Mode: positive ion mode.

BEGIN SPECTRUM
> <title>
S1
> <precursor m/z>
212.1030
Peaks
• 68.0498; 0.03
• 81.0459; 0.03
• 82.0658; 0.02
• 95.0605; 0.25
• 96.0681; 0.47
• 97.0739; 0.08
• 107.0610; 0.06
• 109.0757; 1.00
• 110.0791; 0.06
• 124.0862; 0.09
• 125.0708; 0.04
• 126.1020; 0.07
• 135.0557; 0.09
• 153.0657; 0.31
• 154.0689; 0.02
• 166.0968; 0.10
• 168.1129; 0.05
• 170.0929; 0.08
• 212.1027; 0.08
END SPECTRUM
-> Likely N-Acetyl-3-methylhistidine, CC(=O)NC(Cc1cncn1C)C(=O)O (C9H13N3O3, [M+H]+). Confidence 0.78. RT 0.2 min.
Assigned peaks: 212.1027 C9H14N3O3+ (precursor); 170.0929 C7H12N3O2+ loss of C2H2O; 168.1129 C8H14N3O+ loss of CO2; 166.0968 C8H12N3O+ loss of CH2O2; 153.0657 C7H9N2O2+ (piece *C(Cc1cncn1C)C(=O)O); 135.0557 C7H7N2O+ loss of C2H7NO2; 126.1020 C6H12N3+ loss of C3H2O3; 124.0862 C6H10N3+ loss of C3H4O3; 109.0757 C6H9N2+ loss of C3H5NO3; 107.0610 C6H7N2+ loss of C3H7NO3; 95.0605 C5H7N2+ (piece *Cc1cncn1C)
Ranked candidates for C9H13N3O3 [M+H]+: N-Acetyl-3-methylhistidine, CC(=O)NC(Cc1cncn1C)C(=O)O, p=0.78; N-Acetyl-1-methyl-histidine, CC(=O)NC(Cc1cn(C)cn1)C(=O)O, p=0.03; none of these, p=0.19

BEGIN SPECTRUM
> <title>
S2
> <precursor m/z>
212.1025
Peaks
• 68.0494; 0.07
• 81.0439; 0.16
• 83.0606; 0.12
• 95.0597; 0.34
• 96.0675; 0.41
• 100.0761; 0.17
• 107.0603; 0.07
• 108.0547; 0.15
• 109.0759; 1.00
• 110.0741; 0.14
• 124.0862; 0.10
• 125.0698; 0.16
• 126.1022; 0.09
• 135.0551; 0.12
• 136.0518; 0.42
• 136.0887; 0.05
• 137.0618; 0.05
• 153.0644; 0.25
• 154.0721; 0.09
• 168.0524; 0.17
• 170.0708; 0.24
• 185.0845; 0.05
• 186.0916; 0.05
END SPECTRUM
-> Likely N-Acetyl-3-methylhistidine, CC(=O)NC(Cc1cncn1C)C(=O)O (C9H13N3O3, [M+H]+). Class: Carboxylic acids and derivatives. Confidence 0.73. RT 0.3 min.
Assigned peaks: 168.0524 C7H8N2O3+•; 136.0518 C8H8O2+•; 135.0551 C7H7N2O+ loss of C2H7NO2; 126.1022 C6H12N3+ loss of C3H2O3; 124.0862 C6H10N3+ loss of C3H4O3; 109.0759 C6H9N2+ loss of C3H5NO3; 107.0603 C6H7N2+ loss of C3H7NO3; 100.0761 C5H10NO+ loss of C4H4N2O2; 95.0597 C5H7N2+ (piece *Cc1cncn1C); 83.0606 C4H7N2+ (piece *c1cncn1C); 81.0439 C4H5N2+ (piece *c1cncn1C); 68.0494 C4H6N+ loss of C5H8N2O3
Ranked candidates for C9H13N3O3 [M+H]+: N-Acetyl-3-methylhistidine, CC(=O)NC(Cc1cncn1C)C(=O)O, p=0.73; N-Acetyl-1-methyl-histidine, CC(=O)NC(Cc1cn(C)cn1)C(=O)O, p=0.03; none of these, p=0.24

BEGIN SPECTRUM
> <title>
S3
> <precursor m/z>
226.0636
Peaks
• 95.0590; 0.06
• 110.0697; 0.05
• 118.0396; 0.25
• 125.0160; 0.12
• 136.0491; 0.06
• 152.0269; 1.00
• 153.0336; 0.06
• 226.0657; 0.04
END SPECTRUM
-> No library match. Tentative formulas, best first: C11H13ClNO2+, score 0.13. By mass alone: 118.0396 C6H4N3+. RT 1.7 min.

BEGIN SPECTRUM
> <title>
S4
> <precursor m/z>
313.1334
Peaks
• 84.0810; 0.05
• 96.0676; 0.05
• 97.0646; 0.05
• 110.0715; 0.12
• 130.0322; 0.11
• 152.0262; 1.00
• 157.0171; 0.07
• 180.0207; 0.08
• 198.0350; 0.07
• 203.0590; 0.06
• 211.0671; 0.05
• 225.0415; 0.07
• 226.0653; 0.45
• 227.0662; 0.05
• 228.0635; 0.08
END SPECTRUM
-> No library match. Tentative formulas, best first: C13H21N4O3S+, score 0.48. By mass alone: 110.0715 C5H8N3+, 84.0810 C5H10N+. RT 3.0 min.

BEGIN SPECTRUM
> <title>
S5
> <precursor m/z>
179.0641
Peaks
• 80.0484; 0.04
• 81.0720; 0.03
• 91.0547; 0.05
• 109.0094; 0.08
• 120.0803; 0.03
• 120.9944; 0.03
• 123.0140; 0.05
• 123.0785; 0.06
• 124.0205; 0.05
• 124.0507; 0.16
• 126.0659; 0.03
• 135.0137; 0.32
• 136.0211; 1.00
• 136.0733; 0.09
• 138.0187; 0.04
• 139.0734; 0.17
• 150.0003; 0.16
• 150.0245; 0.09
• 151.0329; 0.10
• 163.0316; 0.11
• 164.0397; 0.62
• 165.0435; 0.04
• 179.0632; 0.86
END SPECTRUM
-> Ion formula probably C9H11N2S+. The call may need more than this one scan. Confidence 0.78. RT 3.4 min.
Assigned peaks: 179.0632 C9H11N2S+ (precursor); 164.0397 C8H8N2S+•; 163.0316 C8H7N2S+ loss of CH4; 151.0329 C7H7N2S+ loss of C2H4; 136.0211 C7H6NS+ loss of C2H5N; 135.0137 C7H5NS+•; 91.0547 C7H7+ loss of C2H4N2S
Ranked candidates for C9H10N2S [M+H]+: N,N-dimethyl-1,3-benzothiazol-2-amine, CN(C)c1nc2ccccc2s1, p=0.47; none of these, p=0.53

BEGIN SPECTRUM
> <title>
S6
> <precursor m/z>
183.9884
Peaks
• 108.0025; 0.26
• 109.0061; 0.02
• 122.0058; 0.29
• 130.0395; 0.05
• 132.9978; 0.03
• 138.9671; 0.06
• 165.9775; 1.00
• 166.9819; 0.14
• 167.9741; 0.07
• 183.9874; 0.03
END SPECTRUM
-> [M+H]+ of C7H5NOS2; best candidate, uncertain: 2-hydroxysulfanyl-1,3-benzothiazole, OSc1nc2ccccc2s1. Confidence 0.60. RT 4.4 min.
Assigned peaks: 183.9874 C7H6NOS2+ (precursor); 165.9775 C7H4NS2+ loss of H2O; 122.0058 C6H4NS+ loss of CH2OS; 108.0025 C6H4S+•
Ranked candidates for C7H5NOS2 [M+H]+: 2-hydroxysulfanyl-1,3-benzothiazole, OSc1nc2ccccc2s1, p=0.60; none of these, p=0.40

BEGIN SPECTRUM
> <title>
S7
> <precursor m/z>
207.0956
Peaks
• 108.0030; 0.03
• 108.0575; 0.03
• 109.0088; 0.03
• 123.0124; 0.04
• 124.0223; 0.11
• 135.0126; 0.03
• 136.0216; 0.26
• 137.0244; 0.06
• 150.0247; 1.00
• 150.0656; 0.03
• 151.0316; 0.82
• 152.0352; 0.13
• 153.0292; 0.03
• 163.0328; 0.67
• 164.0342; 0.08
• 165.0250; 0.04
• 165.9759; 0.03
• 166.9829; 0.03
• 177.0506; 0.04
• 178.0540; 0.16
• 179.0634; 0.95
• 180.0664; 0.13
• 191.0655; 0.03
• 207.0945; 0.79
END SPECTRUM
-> Ion formula probably C11H15N2S+. The call may need more than this one scan. Confidence 0.76. RT 4.5 min.
Assigned peaks: 207.0945 C11H15N2S+ (precursor); 179.0634 C9H11N2S+ loss of C2H4; 163.0328 C8H7N2S+ loss of C3H8; 151.0316 C7H7N2S+ loss of C4H8; 150.0247 C7H6N2S+•; 136.0216 C7H6NS+ loss of C4H9N; 124.0223 C6H6NS+ loss of C5H9N
Ranked candidates for C11H14N2S [M+H]+: N,N-diethyl-1,3-benzothiazol-2-amine, CCN(CC)c1nc2ccccc2s1, p=0.46; none of these, p=0.54

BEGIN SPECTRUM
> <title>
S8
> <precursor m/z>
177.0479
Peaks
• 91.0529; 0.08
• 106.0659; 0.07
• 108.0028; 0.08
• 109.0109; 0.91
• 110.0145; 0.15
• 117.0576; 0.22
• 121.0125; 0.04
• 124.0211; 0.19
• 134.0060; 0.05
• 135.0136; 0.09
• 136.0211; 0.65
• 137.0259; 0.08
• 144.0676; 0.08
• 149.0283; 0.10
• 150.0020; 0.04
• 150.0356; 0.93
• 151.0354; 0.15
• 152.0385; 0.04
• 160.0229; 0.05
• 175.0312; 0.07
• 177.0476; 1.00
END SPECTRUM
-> The ion is C9H9N2S+. Class: Benzothiazoles. Possibly formed in the source. Confidence 0.93. RT 4.7 min.
Assigned peaks: 177.0476 C9H9N2S+ (precursor); 136.0211 C7H6NS+ loss of C2H3N; 134.0060 C7H4NS+ loss of C2H5N; 124.0211 C6H6NS+ loss of C3H3N; 117.0576 C8H7N+•; 109.0109 C6H5S+ loss of C3H4N2; 106.0659 C7H8N+ loss of C2HNS

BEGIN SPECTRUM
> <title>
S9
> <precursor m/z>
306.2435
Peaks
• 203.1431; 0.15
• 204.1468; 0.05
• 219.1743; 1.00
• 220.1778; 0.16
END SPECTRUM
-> Ion formula probably C19H32NO2+. The call may need more than this one scan. Confidence 0.73. RT 5.2 min.
Assigned peaks: 219.1743 C15H23O+ loss of C4H9NO; 203.1431 C14H19O+ loss of C5H13NO

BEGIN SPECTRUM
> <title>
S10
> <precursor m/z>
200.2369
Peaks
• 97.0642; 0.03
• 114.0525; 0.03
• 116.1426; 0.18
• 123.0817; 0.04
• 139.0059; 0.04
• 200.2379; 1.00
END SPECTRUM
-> The ion is C13H30N+. A better scan would help confirm this. Confidence 0.97. RT 5.2 min.
Assigned peaks: 200.2379 C13H30N+ (precursor); 116.1426 C7H18N+ loss of C6H12

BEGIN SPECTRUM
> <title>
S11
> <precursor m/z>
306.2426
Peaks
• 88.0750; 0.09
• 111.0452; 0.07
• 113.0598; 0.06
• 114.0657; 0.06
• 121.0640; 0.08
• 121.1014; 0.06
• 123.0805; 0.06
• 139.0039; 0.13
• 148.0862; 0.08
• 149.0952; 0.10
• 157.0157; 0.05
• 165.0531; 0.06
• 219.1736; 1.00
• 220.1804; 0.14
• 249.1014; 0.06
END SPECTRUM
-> The ion is C19H32NO2+. A better scan would help confirm this. Confidence 0.95. RT 5.4 min.
Assigned peaks: 219.1736 C15H23O+ loss of C4H9NO; 149.0952 C10H13O+ loss of C9H19NO; 123.0805 C8H11O+ loss of C11H21NO; 121.1014 C9H13+ loss of C10H19NO2; 121.0640 C8H9O+ loss of C11H23NO; 113.0598 C6H9O2+ loss of C13H23N; 88.0750 C4H10NO+

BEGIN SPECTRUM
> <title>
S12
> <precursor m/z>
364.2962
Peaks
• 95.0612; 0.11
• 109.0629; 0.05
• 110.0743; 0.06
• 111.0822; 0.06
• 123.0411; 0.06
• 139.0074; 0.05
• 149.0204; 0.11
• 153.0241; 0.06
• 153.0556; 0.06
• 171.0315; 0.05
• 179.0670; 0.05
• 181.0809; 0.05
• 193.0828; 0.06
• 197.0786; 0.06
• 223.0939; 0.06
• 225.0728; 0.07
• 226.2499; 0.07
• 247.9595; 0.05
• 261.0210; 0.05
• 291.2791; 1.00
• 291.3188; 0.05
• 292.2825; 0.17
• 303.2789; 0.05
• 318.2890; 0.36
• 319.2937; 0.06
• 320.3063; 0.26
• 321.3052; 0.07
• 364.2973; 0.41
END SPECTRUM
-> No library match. Tentative formulas, best first: C21H38N3O2+, score 0.58. The first would be C21H37N3O2 as [M+H]+. If C21H38N3O2+: assigned ions: 320.3063 C20H38N3+, 318.2890 C20H36N3+, 303.2789 C20H35N2+, 291.2791 C19H35N2+, 95.0612 C5H7N2+. Losses from the precursor: CO2 to 320.3063. RT 5.8 min.

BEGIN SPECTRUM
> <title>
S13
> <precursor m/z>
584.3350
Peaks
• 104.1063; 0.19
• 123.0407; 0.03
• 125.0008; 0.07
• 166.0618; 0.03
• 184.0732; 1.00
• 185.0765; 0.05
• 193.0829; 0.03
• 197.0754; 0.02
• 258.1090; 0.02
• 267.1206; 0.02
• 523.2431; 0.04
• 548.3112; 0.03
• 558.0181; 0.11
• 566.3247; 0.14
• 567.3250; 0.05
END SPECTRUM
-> C30H51NO8P+; most likely C30H50NO8P as [M+H]+. No structure assigned. Class: Glycerophospholipids. Confidence 0.90. RT 5.9 min.
Assigned peaks: 566.3247 C30H49NO7P+ loss of H2O; 184.0732 C5H15NO4P+; 125.0008 C2H6O4P+; 104.1063 C5H14NO+

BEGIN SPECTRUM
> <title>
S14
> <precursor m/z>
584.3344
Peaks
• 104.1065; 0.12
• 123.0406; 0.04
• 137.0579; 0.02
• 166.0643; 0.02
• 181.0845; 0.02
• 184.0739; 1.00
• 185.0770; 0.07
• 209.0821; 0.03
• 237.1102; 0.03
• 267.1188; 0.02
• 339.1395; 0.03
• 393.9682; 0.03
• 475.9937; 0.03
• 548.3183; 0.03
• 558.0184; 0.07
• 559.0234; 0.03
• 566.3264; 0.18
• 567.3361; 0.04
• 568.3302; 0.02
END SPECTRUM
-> C30H51NO8P+; most likely C30H50NO8P as [M+H]+. No structure assigned. A better scan would help confirm this. Confidence 0.88. RT 5.9 min.
Assigned peaks: 566.3264 C30H49NO7P+ loss of H2O; 184.0739 C5H15NO4P+; 104.1065 C5H14NO+

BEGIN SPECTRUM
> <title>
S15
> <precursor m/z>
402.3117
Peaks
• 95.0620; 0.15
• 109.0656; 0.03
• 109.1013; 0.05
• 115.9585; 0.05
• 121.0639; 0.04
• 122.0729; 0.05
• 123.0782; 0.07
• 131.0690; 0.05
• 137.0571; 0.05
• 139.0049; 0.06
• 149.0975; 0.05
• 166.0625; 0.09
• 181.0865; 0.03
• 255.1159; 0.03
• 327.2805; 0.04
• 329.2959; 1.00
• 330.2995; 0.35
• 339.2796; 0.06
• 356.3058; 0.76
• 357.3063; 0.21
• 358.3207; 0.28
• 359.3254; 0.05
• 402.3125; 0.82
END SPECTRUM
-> C24H40N3O2+; most likely C24H39N3O2 as [M+H]+. No structure assigned. Confidence 0.76. RT 6.0 min.
Assigned peaks: 402.3125 C24H40N3O2+ (precursor); 358.3207 C23H40N3+ loss of CO2; 356.3058 C23H38N3+ loss of CH2O2; 339.2796 C23H35N2+ loss of CH5NO2; 329.2959 C22H37N2+ loss of C2H3NO2; 327.2805 C22H35N2+ loss of C2H5NO2; 109.1013 C8H13+

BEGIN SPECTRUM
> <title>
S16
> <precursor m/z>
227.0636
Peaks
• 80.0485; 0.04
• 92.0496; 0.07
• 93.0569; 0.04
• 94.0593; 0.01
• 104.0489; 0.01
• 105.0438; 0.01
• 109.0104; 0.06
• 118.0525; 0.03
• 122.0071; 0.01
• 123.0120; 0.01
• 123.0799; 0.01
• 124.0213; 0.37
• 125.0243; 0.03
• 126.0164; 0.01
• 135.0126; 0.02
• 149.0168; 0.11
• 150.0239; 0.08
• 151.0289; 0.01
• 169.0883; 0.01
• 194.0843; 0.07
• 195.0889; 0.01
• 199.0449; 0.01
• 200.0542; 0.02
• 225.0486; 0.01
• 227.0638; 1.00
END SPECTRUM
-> [M+H]+ of C13H10N2S; best candidate, uncertain: N-phenyl-1,3-benzothiazol-2-amine, c1ccc(Nc2nc3ccccc3s2)cc1. Class: Benzothiazoles. Confidence 0.56. RT 6.2 min.
Assigned peaks: 227.0638 C13H11N2S+ (precursor); 194.0843 C13H10N2+•; 150.0239 C7H6N2S+•; 149.0168 C7H5N2S+ loss of C6H6; 124.0213 C6H6NS+ loss of C7H5N; 109.0104 C6H5S+ loss of C7H6N2; 92.0496 C6H6N+ loss of C7H5NS
Ranked candidates for C13H10N2S [M+H]+: N-phenyl-1,3-benzothiazol-2-amine, c1ccc(Nc2nc3ccccc3s2)cc1, p=0.56; none of these, p=0.44

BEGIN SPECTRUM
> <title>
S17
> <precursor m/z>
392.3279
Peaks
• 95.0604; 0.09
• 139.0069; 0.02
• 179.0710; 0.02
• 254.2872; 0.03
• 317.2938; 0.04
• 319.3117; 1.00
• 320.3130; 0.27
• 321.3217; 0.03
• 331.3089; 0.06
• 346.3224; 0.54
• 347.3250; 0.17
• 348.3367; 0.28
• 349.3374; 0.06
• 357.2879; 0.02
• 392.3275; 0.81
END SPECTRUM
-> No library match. Tentative formulas, best first: C23H42N3O2+, score 0.73. The first would be C23H41N3O2 as [M+H]+. If C23H42N3O2+: fragments: 348.3367 C22H42N3+, 346.3224 C22H40N3+, 319.3117 C21H39N2+, 317.2938 C21H37N2+, 95.0604 C5H7N2+. Losses from the precursor: CO2 to 348.3367, CH2O2 to 346.3224. RT 6.3 min.

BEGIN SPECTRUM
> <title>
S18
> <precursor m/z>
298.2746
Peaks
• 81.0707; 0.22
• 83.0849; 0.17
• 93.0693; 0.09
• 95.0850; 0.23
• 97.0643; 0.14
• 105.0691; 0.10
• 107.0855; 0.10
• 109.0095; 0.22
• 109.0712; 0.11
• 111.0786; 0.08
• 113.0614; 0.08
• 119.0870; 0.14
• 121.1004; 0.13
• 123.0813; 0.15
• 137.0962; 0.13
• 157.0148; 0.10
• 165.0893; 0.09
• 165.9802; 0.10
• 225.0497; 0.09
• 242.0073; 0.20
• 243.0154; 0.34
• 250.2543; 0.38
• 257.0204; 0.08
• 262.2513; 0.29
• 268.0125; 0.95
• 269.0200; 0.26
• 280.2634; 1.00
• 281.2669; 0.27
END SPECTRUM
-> The ion is C18H36NO2+. RT 6.5 min.

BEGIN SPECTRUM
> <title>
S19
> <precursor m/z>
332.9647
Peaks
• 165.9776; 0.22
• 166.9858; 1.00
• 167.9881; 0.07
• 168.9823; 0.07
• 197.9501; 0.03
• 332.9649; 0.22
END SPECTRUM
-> Likely inorganic or metal-containing ion. A better scan would help confirm this. Confidence 0.78. RT 6.6 min.

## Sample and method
Source given for the study: food metagenome
Mass spectrometer: maXis
Preparation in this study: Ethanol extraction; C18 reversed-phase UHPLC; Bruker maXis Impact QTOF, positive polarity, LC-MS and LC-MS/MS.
Setting: Amazon food
Material: food
Extract: ethanol
Food: Tuna with manoco
Method: C18 RP-UHPLC, maXis Impact, positive mode
Data set: UrbanizationGradient Foods
